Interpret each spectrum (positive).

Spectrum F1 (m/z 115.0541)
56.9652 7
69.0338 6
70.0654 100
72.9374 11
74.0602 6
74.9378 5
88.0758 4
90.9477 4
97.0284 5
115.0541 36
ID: Unknown. Elutes at 2.4 min.

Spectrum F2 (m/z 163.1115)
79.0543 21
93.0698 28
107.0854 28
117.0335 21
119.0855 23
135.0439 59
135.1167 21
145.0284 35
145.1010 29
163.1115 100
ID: The ion is C11H15O+. (p = 1.00). Elutes at 2.4 min.
Peak formulas, by exact mass: 79.0543 C6H7+ (C5H8O lost); 93.0698 C7H9+ (C4H6O lost); 107.0854 C8H11+ (C3H4O lost); 119.0855 C9H11+ (C2H4O lost); 135.1167 C10H15+ (CO lost); 145.1010 C11H13+ (H2O lost); 163.1115 precursor

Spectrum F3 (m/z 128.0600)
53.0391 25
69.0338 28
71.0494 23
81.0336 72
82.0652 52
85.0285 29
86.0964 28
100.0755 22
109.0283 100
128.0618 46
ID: Low-mass fragments fit 85.0285 C4H5O2+, 82.0652 C5H8N+, 81.0336 C5H5O+, 71.0494 C4H7O+, 69.0338 C4H5O+, 53.0391 C4H5+. Elutes at 2.4 min.

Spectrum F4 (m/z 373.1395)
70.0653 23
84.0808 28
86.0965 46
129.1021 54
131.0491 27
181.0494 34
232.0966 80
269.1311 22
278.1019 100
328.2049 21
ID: Candidate ion formulas, none certain: C19H21N2O6+ 0.11. Low-mass fragments fit 129.1021 C6H13N2O+, 86.0965 C5H12N+, 84.0808 C5H10N+, 70.0653 C4H8N+. Often a marker: 86.0965 (leucine or isoleucine immonium), 84.0808 (lysine or pipecolate immonium), 70.0653 (proline immonium); isomers are possible. Elutes at 2.4 min.

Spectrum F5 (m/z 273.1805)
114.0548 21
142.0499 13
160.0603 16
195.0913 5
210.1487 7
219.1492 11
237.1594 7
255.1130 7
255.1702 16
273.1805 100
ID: Ion formula probably C13H25N2O4+. (p = 0.85). Elutes at 2.4 min.
Peak formulas, by exact mass: 114.0548 C5H8NO2+; 142.0499 C6H8NO3+; 160.0603 C6H10NO4+; 210.1487 C12H20NO2+ (CH5NO2 lost); 219.1492 C13H19N2O+ (3 H2O lost); 237.1594 C13H21N2O2+ (2 H2O lost); 255.1702 C13H23N2O3+ (H2O lost); 273.1805 precursor

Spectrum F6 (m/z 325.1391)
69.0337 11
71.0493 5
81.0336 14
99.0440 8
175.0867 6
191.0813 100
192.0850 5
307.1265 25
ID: [M+H]+ of C15H20N2O6, probably Quinoxalinedione + 2Methyl +, Cc1cc2[nH]c(=O)c(=O)n(CC(O)C(O)C(O)CO)c2cc1C. Class: Diazanaphthalenes. (p = 0.84). Elutes at 2.5 min.
Structure candidates for C15H20N2O6 [M+H]+, most likely first: Quinoxalinedione + 2Methyl +, Cc1cc2[nH]c(=O)c(=O)n(CC(O)C(O)C(O)CO)c2cc1C 84%; none of these 16%
Peak formulas, by exact mass: 69.0337 C4H5O+; 71.0493 C4H7O+; 81.0336 C5H5O+; 99.0440 C5H7O2+; 175.0867 C10H11N2O+; 191.0813 C10H11N2O2+ (piece *n1c(=O)c(=O)[nH]c2cc(C)c(C)cc21)

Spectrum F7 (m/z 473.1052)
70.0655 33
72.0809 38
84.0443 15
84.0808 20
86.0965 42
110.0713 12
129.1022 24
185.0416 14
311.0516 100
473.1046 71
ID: Candidate ion formulas, none certain: C20H21N6O4S2+ 0.11. Mass differences fit C6H10O5 to 311.0516. Low-mass fragments fit 129.1022 C6H13N2O+, 110.0713 C5H8N3+, 86.0965 C5H12N+, 84.0808 C5H10N+, 84.0443 C4H6NO+, 72.0809 C4H10N+, 70.0655 C4H8N+. Often a marker: 86.0965 (leucine or isoleucine immonium), 84.0808 (lysine or pipecolate immonium), 70.0655 (proline immonium); isomers are possible. Elutes at 2.5 min.

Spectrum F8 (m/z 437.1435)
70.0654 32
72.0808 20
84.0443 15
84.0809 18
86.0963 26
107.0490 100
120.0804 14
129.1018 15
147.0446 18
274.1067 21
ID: Low-mass fragments fit 129.1018 C6H13N2O+, 120.0804 C8H10N+, 107.0490 C7H7O+, 86.0963 C5H12N+, 84.0809 C5H10N+, 84.0443 C4H6NO+, 72.0808 C4H10N+, 70.0654 C4H8N+. Often a marker: 86.0963 (leucine or isoleucine immonium), 84.0809 (lysine or pipecolate immonium), 84.0443 (glutamate or glutamine fragment); isomers are possible. Elutes at 2.5 min.

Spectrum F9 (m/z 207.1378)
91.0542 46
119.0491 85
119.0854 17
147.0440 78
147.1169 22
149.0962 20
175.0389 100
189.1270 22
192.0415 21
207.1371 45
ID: The ion is C13H19O2+. (p = 0.98). Elutes at 2.5 min.
Structure candidates for C13H18O2 [M+H]+, most likely first: 3,5,5-trimethyl-4-[(E)-3-oxobut-1-enyl]cyclohex-2-en-1-one, CC(=O)C=CC1C(C)=CC(=O)CC1(C)C 8%; 4-Oxo-b-ionone, CC(=O)C=CC1=C(C)C(=O)CCC1(C)C 3%; none of these 89%
Peak formulas, by exact mass: 91.0542 C7H7+; 119.0491 C8H7O+ (C5H12O lost); 119.0854 C9H11+ (C4H8O2 lost); 147.1169 C11H15+ (C2H4O2 lost); 149.0962 C10H13O+ (C3H6O lost); 189.1270 C13H17O+ (H2O lost); 207.1371 precursor

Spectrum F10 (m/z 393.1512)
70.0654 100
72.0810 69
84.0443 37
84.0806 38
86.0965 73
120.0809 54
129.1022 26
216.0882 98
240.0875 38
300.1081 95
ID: [M+H]+ of C16H20N6O6; best candidate, uncertain: COC(=O)NC(C(=O)OC)C(O)Cc1c(C)nc2n(C)c3nc[nH]c3c(=O)n12. (p = 0.51). Elutes at 2.5 min.
Structure candidates for C16H20N6O6 [M+H]+, most likely first: COC(=O)NC(C(=O)OC)C(O)Cc1c(C)nc2n(C)c3nc[nH]c3c(=O)n12 51%; none of these 49%
Peak formulas, by exact mass: 70.0654 C4H8N+; 72.0810 C4H10N+; 84.0443 C4H6NO+; 84.0806 C5H10N+; 86.0965 C5H12N+; 120.0809 C8H10N+; 129.1022 C6H13N2O+; 216.0882 C10H10N5O+; 240.0875 C12H10N5O+; 300.1081 C14H14N5O3+ (C2H7NO3 lost)

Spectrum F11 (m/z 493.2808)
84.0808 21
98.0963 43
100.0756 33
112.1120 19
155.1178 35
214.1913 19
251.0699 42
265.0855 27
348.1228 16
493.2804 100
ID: Tentatively O=C1C2c3cc(ccc3OC2c2ccc(O)cc2)C2CC(O)=NCCCN1CCCCNCCCN2 or a related isomer (C28H36N4O4, [M+H]+). (p = 0.50). Elutes at 2.5 min.
Structure candidates for C28H36N4O4 [M+H]+, most likely first: O=C1C2c3cc(ccc3OC2c2ccc(O)cc2)C2CC(O)=NCCCN1CCCCNCCCN2 28%; O=C1CC2NCCCNCCCCN(CCCN1)C(=O)C=Cc1ccc(O)c(c1)Oc1ccc2cc1 17%; O=C1CC2NCCCCNCCCN(CCCN1)C(=O)C1c3cc2ccc3OC1c1ccc(O)cc1 5%; O=C1CC2NCCCNCCCCN(CCCN1)C(=O)C1c3c(cccc32)OC1c1ccc(O)cc1 4%; none of these 46%
Peak formulas, by exact mass: 84.0808 C5H10N+; 98.0963 C6H12N+; 100.0756 C5H10NO+; 112.1120 C7H14N+; 155.1178 C8H15N2O+; 214.1913 C11H24N3O+; 251.0699 C16H11O3+; 265.0855 C17H13O3+; 348.1228 C21H18NO4+; 493.2804 precursor

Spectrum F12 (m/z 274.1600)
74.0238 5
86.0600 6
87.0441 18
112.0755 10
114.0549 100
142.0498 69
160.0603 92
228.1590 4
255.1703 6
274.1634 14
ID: Low-mass fragments fit 114.0549 C5H8NO2+, 112.0755 C6H10NO+, 87.0441 C4H7O2+, 86.0600 C4H8NO+. Elutes at 2.5 min.

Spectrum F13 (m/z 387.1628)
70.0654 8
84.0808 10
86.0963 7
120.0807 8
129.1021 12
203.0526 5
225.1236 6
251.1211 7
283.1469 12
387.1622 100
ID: Low-mass fragments fit 129.1021 C6H13N2O+, 120.0807 C8H10N+, 86.0963 C5H12N+, 84.0808 C5H10N+, 70.0654 C4H8N+. Often a marker: 120.0807 (phenylalanine immonium), 86.0963 (leucine or isoleucine immonium), 84.0808 (lysine or pipecolate immonium); isomers are possible. Elutes at 2.5 min.

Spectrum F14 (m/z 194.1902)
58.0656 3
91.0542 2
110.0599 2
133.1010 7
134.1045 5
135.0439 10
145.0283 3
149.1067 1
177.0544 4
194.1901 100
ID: Low-mass fragments fit 58.0656 C3H8N+. Elutes at 2.5 min.

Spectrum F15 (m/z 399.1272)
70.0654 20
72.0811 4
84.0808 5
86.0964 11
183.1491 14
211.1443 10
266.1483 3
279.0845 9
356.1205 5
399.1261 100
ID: [M+Na]+ of C17H20N4O6, probably Riboflavin, Cc1cc2nc3c(=O)[nH]c(=O)nc-3n(CC(O)C(O)C(O)CO)c2cc1C. (p = 0.74). Elutes at 2.5 min.
Structure candidates for C17H20N4O6 [M+Na]+, most likely first: Riboflavin, Cc1cc2nc3c(=O)[nH]c(=O)nc-3n(CC(O)C(O)C(O)CO)c2cc1C 74%; none of these 26%
Peak formulas, by exact mass: 70.0654 C4H8N+; 72.0811 C4H10N+; 84.0808 C5H10N+; 86.0964 C5H12N+; 356.1205 C16H19N3NaO5+ (HNCO lost); 399.1261 precursor

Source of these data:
Source given for the study: C57BL/6N
Acquired on: Q Exactive
Preparation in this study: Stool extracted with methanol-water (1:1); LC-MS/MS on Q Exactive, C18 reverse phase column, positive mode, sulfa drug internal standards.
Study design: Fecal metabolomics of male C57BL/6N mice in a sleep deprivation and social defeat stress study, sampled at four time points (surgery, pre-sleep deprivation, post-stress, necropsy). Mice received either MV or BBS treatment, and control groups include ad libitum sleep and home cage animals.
Extract: methanol-water (1:1)
Method: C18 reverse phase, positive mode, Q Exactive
Latitude and longitude as deposited: 42.06 N, 87.67 W
Material: control food
Time: post stress
Project: ONR Primary - Stool
Tags: sleep, GNPS, ONR, Stool, Metabolomics
